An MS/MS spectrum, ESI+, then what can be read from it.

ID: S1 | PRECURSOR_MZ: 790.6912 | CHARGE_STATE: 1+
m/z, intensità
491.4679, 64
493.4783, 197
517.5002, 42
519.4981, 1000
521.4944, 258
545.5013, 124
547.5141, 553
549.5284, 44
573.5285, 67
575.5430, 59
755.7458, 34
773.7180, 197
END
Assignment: Ion formula probably C49H92NO6+. This scan alone may not settle the call. tR 26.3 min.

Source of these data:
Organism: Homo sapiens
MS platform: LTQ Orbitrap Velos
Sample metadata: treatment: mock infection (no virus); method: lipidomics LC-MS/MS positive mode, LTQ Orbitrap Velos; extract: chloroform/methanol lipid phase (MPLEx); time: 0 h; material: hepatocarcinoma cell line cells
Study: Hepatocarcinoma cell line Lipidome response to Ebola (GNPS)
